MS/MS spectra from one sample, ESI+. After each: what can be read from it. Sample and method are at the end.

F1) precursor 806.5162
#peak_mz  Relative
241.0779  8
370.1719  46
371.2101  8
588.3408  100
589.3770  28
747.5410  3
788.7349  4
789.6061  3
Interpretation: Likely formula C48H69N3O6 ([M+Na]+, ion C48H69N3NaO6+). Class: Benzene and substituted derivatives. A better scan would help confirm this. It comes off at 3314 s.
Assigned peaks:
  m/z 241.0779 C17H9N2+
  m/z 588.3408 C36H46NO6+
  m/z 589.3770 C35H52NNaO5+•
Possible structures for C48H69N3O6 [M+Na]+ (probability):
  Irganox 3114, CC(C)(C)c1cc(Cn2c(=O)n(Cc3cc(C(C)(C)C)c(O)c(C(C)(C)C)c3)c(=O)n(Cc3cc(C(C)(C)C)c(O)c(C(C)(C)C)c3)c2=O)cc(C(C)(C)C)c1O, p=30%
  something else, p=70%

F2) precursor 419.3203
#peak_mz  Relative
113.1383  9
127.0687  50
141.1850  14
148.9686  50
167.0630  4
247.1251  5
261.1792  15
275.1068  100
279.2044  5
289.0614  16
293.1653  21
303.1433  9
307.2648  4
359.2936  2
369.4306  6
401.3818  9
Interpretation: Tentative composition C26H43O4+. A better scan would help confirm this. Some main peaks are unassigned, so the spectrum may be mixed. It comes off at 3317 s.

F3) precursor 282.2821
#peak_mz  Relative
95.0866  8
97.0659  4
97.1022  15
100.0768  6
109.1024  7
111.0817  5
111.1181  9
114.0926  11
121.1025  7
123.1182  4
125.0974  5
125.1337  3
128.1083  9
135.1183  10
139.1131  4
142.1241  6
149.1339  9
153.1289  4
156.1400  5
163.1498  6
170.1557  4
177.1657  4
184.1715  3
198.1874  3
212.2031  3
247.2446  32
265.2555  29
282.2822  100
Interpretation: A weak lead: FA 18:1 amide, C18H35NO, [M+H]+. It comes off at 3334 s.
Assigned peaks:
  m/z 95.0866 C7H11+
  m/z 97.0659 C6H9O+
  m/z 97.1022 C7H13+
  m/z 100.0768 C5H10NO+
  m/z 109.1024 C8H13+
  m/z 111.0817 C7H11O+
  m/z 111.1181 C8H15+
  m/z 114.0926 C6H12NO+
  m/z 121.1025 C9H13+
  m/z 123.1182 C9H15+
  m/z 125.0974 C8H13O+
  m/z 125.1337 C9H17+
  m/z 128.1083 C7H14NO+
  m/z 135.1183 C10H15+
  m/z 139.1131 C9H15O+
  m/z 142.1241 C8H16NO+
  m/z 149.1339 C11H17+
  m/z 153.1289 C10H17O+
  m/z 156.1400 C9H18NO+
  m/z 170.1557 C10H20NO+
  m/z 184.1715 C11H22NO+ (loss of C7H14)
  m/z 198.1874 C12H24NO+ (loss of C6H12)
  m/z 212.2031 C13H26NO+ (loss of C5H10)
  m/z 247.2446 C18H31+ (loss of H2O + NH3)
  m/z 265.2555 C18H33O+ (loss of NH3)
  m/z 282.2822 precursor

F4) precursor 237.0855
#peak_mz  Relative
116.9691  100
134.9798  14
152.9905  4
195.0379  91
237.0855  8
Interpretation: Probably not a sample metabolite as such: calcium adduct ion, CaC8H21O3S+. It comes off at 3335 s.

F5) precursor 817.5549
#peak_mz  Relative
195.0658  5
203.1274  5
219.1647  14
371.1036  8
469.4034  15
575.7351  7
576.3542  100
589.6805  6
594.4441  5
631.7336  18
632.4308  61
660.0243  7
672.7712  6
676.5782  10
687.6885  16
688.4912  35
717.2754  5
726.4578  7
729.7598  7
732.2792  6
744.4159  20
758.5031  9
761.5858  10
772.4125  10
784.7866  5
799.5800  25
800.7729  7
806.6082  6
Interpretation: Tentative composition C48H73N4O7+. Another ion of the same compound would help confirm this. It comes off at 3342 s.

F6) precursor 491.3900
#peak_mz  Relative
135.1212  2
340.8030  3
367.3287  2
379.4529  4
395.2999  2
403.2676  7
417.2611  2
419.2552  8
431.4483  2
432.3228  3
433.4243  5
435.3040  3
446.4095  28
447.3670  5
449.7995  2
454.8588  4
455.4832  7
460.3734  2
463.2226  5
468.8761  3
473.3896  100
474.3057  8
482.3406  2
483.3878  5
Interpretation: Tentative composition C29H51N2O4+. A better scan would help confirm this. Some main peaks are unassigned, so the spectrum may be mixed. It comes off at 3366 s.

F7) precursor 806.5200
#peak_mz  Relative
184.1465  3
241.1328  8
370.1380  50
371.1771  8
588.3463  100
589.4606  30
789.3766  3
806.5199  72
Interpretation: Likely formula C48H69N3O6 ([M+Na]+, ion C48H69N3NaO6+). Class: Benzene and substituted derivatives. A better scan would help confirm this. It comes off at 3383 s.
Assigned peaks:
  m/z 241.1328 C13H18N2NaO+
  m/z 370.1380 C26H16N3+
  m/z 371.1771 C22H24N2NaO2+
  m/z 806.5199 precursor
Possible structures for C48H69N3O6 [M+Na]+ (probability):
  Irganox 3114, CC(C)(C)c1cc(Cn2c(=O)n(Cc3cc(C(C)(C)C)c(O)c(C(C)(C)C)c3)c(=O)n(Cc3cc(C(C)(C)C)c(O)c(C(C)(C)C)c3)c2=O)cc(C(C)(C)C)c1O, p=30%
  something else, p=70%

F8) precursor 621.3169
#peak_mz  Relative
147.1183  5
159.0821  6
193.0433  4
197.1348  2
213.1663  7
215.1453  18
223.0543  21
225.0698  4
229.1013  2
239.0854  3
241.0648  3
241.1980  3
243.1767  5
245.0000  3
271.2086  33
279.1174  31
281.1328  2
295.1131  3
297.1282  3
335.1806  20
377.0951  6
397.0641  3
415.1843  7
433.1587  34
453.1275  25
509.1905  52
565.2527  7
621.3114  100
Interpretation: Losses from the precursor: C4H8 to 565.2527. Small ions: 147.1183 C11H15+. Ranked ion formulas (unconfirmed): C33H51O7P2+ 0.17. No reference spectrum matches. It comes off at 3397 s.

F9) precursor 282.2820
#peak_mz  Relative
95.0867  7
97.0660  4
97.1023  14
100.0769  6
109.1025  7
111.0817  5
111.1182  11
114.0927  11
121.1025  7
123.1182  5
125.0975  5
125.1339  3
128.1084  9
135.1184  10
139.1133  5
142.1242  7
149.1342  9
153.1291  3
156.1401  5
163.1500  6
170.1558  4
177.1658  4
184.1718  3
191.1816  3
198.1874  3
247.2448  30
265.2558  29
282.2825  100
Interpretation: A weak lead: FA 18:1 amide, C18H35NO, [M+H]+. It comes off at 3398 s.
Assigned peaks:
  m/z 95.0867 C7H11+
  m/z 97.0660 C6H9O+
  m/z 97.1023 C7H13+
  m/z 100.0769 C5H10NO+
  m/z 109.1025 C8H13+
  m/z 111.0817 C7H11O+
  m/z 111.1182 C8H15+
  m/z 114.0927 C6H12NO+
  m/z 121.1025 C9H13+
  m/z 123.1182 C9H15+
  m/z 125.0975 C8H13O+
  m/z 125.1339 C9H17+
  m/z 128.1084 C7H14NO+
  m/z 135.1184 C10H15+
  m/z 139.1133 C9H15O+
  m/z 142.1242 C8H16NO+
  m/z 149.1342 C11H17+
  m/z 153.1291 C10H17O+
  m/z 156.1401 C9H18NO+
  m/z 170.1558 C10H20NO+
  m/z 184.1718 C11H22NO+ (loss of C7H14)
  m/z 198.1874 C12H24NO+ (loss of C6H12)
  m/z 247.2448 C18H31+ (loss of H2O + NH3)
  m/z 265.2558 C18H33O+ (loss of NH3)
  m/z 282.2825 precursor

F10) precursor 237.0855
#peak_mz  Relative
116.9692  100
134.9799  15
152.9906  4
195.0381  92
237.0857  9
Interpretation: Probably not a sample metabolite as such: calcium adduct ion, CaC8H21O3S+. It comes off at 3399 s.

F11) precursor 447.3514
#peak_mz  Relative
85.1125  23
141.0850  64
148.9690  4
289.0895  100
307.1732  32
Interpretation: Tentative composition C28H47O4+. A better scan would help confirm this. Some main peaks are unassigned, so the spectrum may be mixed. It comes off at 3418 s.

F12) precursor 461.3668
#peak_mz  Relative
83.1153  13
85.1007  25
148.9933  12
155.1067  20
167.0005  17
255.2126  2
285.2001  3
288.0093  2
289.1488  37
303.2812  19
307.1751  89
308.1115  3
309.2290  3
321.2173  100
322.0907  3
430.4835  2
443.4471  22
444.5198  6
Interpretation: Tentative composition C29H49O4+. A better scan would help confirm this. Some main peaks are unassigned, so the spectrum may be mixed. It comes off at 3422 s.

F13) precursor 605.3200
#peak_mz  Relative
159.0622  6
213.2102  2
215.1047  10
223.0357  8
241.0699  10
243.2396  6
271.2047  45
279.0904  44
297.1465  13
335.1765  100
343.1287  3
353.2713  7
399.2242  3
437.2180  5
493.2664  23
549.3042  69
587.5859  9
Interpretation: The ion is C33H51O6P2+. A better scan would help confirm this. It comes off at 3434 s.

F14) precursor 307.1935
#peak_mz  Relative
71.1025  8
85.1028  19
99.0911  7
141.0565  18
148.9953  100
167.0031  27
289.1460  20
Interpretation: Small ions: 141.0565 C7H9O3+, 85.1028 C6H13+. No confident formula. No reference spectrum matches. It comes off at 3447 s.

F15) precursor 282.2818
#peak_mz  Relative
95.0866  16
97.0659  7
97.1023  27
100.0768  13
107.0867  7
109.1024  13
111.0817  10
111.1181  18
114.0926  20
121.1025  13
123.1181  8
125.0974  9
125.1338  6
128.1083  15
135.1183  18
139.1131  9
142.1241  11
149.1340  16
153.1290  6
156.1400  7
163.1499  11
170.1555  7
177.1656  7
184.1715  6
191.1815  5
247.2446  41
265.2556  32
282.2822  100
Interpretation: A weak lead: FA 18:1 amide, C18H35NO, [M+H]+. It comes off at 3460 s.
Assigned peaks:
  m/z 95.0866 C7H11+
  m/z 97.0659 C6H9O+
  m/z 97.1023 C7H13+
  m/z 100.0768 C5H10NO+
  m/z 107.0867 C8H11+
  m/z 109.1024 C8H13+
  m/z 111.0817 C7H11O+
  m/z 111.1181 C8H15+
  m/z 114.0926 C6H12NO+
  m/z 121.1025 C9H13+
  m/z 123.1181 C9H15+
  m/z 125.0974 C8H13O+
  m/z 125.1338 C9H17+
  m/z 128.1083 C7H14NO+
  m/z 135.1183 C10H15+
  m/z 139.1131 C9H15O+
  m/z 142.1241 C8H16NO+
  m/z 149.1340 C11H17+
  m/z 153.1290 C10H17O+
  m/z 156.1400 C9H18NO+
  m/z 170.1555 C10H20NO+
  m/z 184.1715 C11H22NO+ (loss of C7H14)
  m/z 247.2446 C18H31+ (loss of H2O + NH3)
  m/z 265.2556 C18H33O+ (loss of NH3)
  m/z 282.2822 precursor

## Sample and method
Organism: Mus musculus
Acquired on: LTQ Orbitrap Velos
Preparation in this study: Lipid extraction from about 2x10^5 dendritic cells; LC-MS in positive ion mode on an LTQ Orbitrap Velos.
Material: dendritic cells
Treatment: West Nile virus wild type (WNV-NY)
Method: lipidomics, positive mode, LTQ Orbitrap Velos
Time: 4 h
Dataset: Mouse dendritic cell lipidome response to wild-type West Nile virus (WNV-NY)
Keywords: omics, proteomics, West Nile virus
